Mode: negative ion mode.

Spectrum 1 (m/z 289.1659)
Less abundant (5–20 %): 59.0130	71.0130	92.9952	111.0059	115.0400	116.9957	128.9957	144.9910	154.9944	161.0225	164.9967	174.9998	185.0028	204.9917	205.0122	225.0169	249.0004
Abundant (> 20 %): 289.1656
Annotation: No annotation. The spectrum may be mixed. Retention time: 322 s. Energy setting: 40.

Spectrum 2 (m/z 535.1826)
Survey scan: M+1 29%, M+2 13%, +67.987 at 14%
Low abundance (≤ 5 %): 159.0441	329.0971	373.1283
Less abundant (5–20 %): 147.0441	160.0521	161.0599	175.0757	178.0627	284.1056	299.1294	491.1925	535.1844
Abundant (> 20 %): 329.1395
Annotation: Ion C26H31O12-, likely [M-H]- of C26H32O12; structure open. Retention time: 322 s. Energy setting: 40.

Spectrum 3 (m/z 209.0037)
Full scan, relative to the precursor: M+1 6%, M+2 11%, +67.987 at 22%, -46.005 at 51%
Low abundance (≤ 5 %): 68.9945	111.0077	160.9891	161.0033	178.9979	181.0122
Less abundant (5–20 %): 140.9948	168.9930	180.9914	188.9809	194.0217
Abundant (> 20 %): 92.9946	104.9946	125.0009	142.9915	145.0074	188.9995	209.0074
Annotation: Ion formula probably C5H3F6O2-. The call may need more than this one scan. Retention time: 322 s. Energy setting: 40.
Assigned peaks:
- 145.0074: C4H2F5- (CHFO2 lost)
- 142.9915: C4F5- (CH3FO2 lost)
- 125.0009: C4HF4- (CH2F2O2 lost)
- 104.9946: C4F3-
- 92.9946: C3F3-
- 68.9945: CF3-

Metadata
Species: Triticum aestivum
Acquired on: Thermo Q Exactive HF-X Orbitrap
Sample metadata: extract: 80% methanol; strain: Zhengmai 7698; material: grain; method: negative polarity, C18; sample source: wheat grains; chromatography: Reversed phase; Thermo Hypersil GOLD C18 (100 x 2.1mm, 1.9um)
Data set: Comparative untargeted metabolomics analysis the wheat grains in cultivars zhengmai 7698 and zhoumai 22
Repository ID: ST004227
